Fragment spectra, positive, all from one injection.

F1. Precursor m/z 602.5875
strong (>30%): 262.2525 [C18H32N+] 263.2560
medium (5-30%): 81.0695 [C6H9+] 95.0851 [C7H11+] 109.1007 [C8H13+] 250.2528 [C17H32N+] 251.2560 264.2683 [C18H34N+] 280.2633 [C18H34NO+] 281.2665
weak (<5%): 67.0540 69.0697 83.0851 [C6H11+] 93.0695 97.1006 [C7H13+] 107.0852 121.1005 123.1165 135.1164 [C10H15+] 149.1323 236.2362 247.2407 265.2716 341.3626 585.5840
Assignment: Tentatively the lipid Cer 40:2;O2 (C40H77NO3, [M+H-H2O]+). Estimated probability 0.60. Retention time: 1870 s.

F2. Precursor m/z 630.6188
strong (>30%): 264.2683 [C18H34N+] 265.2717
medium (5-30%): 252.2684 [C17H34N+] 253.2722 282.2789 [C18H36NO+] 283.2820 613.6105
weak (<5%): 81.0695 93.0697 95.0857
Assignment: Tentative composition C42H80NO2+. This scan alone may not settle the call. Estimated probability 0.81. Retention time: 1870 s.

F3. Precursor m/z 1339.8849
strong (>30%): 264.2678 [C18H34N+]
medium (5-30%): 128.9095 164.9198 204.0857 [C8H14NO5+] 364.3313 632.6333
Assignment: [M+H]+ of C68H126N2O23; a weak lead is GA1 d18:1/24:0, CCCCCCCCCCCCCC=CC(O)C(COC1OC(CO)C(OC2OC(CO)C(OC3OC(CO)C(O)C(OC4OC(CO)C(O)C(O)C4O)C3NC(C)=O)C(O)C2O)C(O)C1O)NC(=O)CCCCCCCCCCCCCCCCCCCCCCC or something close to it. Class: Sphingolipids. Estimated probability 0.52. Retention time: 1874 s.
Structure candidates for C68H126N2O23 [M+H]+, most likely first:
  Gb4Cer d18:1/24:0, CCCCCCCCCCCCCC=CC(O)C(COC1OC(CO)C(OC2OC(CO)C(OC3OC(CO)C(O)C(OC4OC(CO)C(O)C(O)C4NC(C)=O)C3O)C(O)C2O)C(O)C1O)NC(=O)CCCCCCCCCCCCCCCCCCCCCCC: 9%
  GA1 d18:1/24:0, CCCCCCCCCCCCCC=CC(O)C(COC1OC(CO)C(OC2OC(CO)C(OC3OC(CO)C(O)C(OC4OC(CO)C(O)C(O)C4O)C3NC(C)=O)C(O)C2O)C(O)C1O)NC(=O)CCCCCCCCCCCCCCCCCCCCCCC: 3%
  none of these: 88%

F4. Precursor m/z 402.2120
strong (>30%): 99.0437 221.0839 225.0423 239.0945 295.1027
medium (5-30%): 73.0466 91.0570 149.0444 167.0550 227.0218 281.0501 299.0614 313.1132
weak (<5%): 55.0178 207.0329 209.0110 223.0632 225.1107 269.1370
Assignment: Reads as siloxane background ion. Estimated probability 0.95. Retention time: 1875 s.

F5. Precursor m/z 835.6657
strong (>30%): 184.0730 654.6144 778.6065 [C44H86NNaO6P+]
medium (5-30%): 86.0963 [C5H12N+] 146.9815 [C2H5NaO4P+] 185.0762 632.6331 [C42H82NO2+]
weak (<5%): 653.6036
Assignment: Likely formula C47H93N2O6P ([M+Na]+, ion C47H93N2NaO6P+). Class: Sphingolipids. This scan alone may not settle the call. Estimated probability 0.89. Retention time: 1878 s.

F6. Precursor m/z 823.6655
strong (>30%): 184.0732 640.6004 764.5933 [C43H84NNaO6P+]
medium (5-30%): 86.0963 [C5H12N+] 146.9816 [C2H5NaO4P+] 823.6632 [C46H93N2NaO6P+ (precursor)]
weak (<5%): 185.0766 600.6082 618.6167
Assignment: Likely formula C46H93N2O6P ([M+Na]+, ion C46H93N2NaO6P+). Class: Sphingolipids. Estimated probability 0.90. Retention time: 1879 s.

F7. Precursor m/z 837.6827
strong (>30%): 184.0731 655.6182 779.6098
medium (5-30%): 86.0963 [C5H12N+] 146.9816 [C2H5NaO4P+] 654.6143
weak (<5%): 124.9997 185.0766 633.6364 778.6050
Assignment: Tentative composition C47H95N2NaO6P+. This scan alone may not settle the call. Estimated probability 0.72. Retention time: 1879 s.

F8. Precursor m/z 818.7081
strong (>30%): 184.0732 [C5H15NO4P+]
medium (5-30%): 185.0765 186.0777
weak (<5%): 86.0962 [C5H12N+] 124.9996
Assignment: Tentatively the lipid SM 41:1;O2 (C46H93N2O6P, [M+NH4]+). This ion alone may not settle the call. Estimated probability 0.68. Retention time: 1880 s.

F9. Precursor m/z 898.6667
strong (>30%): 86.0963 [C5H12N+] 146.9816 [C2H5NaO4P+] 715.6012 [C49H79O3+] 839.5919 [C49H85NaO7P+]
medium (5-30%): 81.0699 [C6H9+] 95.0854 [C7H11+] 109.1009 [C8H13+] 389.3773 [C27H49O+] 693.6206 898.6672 [C52H94NNaO7P+ (precursor)]
weak (<5%): 79.0541 [C6H7+] 81.0332 93.0692 119.0861 121.1009 [C9H13+] 184.0733 268.7954 289.9344 845.2925
Assignment: Tentatively the lipid PC O-44:6 (C52H94NO7P, [M+Na]+). Estimated probability 0.66. Retention time: 1885 s.

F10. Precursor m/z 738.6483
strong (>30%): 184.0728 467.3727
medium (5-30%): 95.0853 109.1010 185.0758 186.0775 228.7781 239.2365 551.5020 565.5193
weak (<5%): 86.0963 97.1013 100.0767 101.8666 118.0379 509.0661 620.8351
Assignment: Small ions: 109.1010 C8H13+, 95.0853 C7H11+. No formula scored well. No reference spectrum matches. Retention time: 1886 s.

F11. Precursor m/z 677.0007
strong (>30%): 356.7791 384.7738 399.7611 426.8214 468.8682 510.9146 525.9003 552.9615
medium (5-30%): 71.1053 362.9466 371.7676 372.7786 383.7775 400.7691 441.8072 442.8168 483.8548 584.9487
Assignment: Reads as inorganic or metal-containing ion. Estimated probability 0.80. Retention time: 1892 s.

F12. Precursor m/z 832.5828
strong (>30%): 184.0733 649.5167
medium (5-30%): 86.0964 [C5H12N+] 146.9817 [C2H5NaO4P+] 185.0761 627.5323 773.5096 [C43H75NaO8P+]
weak (<5%): 125.0000 186.0783 341.3063 355.0709 489.2383
Assignment: Tentative composition C46H84NNaO8P+. Class: Glycerophospholipids. Estimated probability 0.61. Retention time: 1893 s.

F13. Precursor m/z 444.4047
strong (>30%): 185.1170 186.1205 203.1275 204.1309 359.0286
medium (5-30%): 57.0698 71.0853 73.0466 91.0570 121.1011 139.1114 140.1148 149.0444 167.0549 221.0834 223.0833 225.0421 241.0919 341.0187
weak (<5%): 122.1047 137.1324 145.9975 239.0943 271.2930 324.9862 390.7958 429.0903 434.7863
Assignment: Likely formula C26H50O4 ([M+NH4]+, ion C26H54NO4+). Some main peaks are unassigned, so the spectrum may be mixed. Retention time: 1895 s.

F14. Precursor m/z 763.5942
strong (>30%): 184.0731 [C5H15NO4P+]
medium (5-30%): 185.0764 186.0777
weak (<5%): 86.0962 286.2726 763.5948 [C41H84N2O8P+ (precursor)]
Assignment: Tentative composition C41H84N2O8P+. Estimated probability 0.68. Retention time: 1895 s.

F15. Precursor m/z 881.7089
strong (>30%): 184.0731
medium (5-30%): 86.0961 [C5H12N+] 185.0764 186.0776
weak (<5%): 124.9994
Assignment: Tentative composition C49H99N2NaO7P+. This ion alone may not settle the call. Estimated probability 0.64. Retention time: 1899 s.

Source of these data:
Organism: Homo sapiens
Acquired on: Orbitrap Eclipse
Preparation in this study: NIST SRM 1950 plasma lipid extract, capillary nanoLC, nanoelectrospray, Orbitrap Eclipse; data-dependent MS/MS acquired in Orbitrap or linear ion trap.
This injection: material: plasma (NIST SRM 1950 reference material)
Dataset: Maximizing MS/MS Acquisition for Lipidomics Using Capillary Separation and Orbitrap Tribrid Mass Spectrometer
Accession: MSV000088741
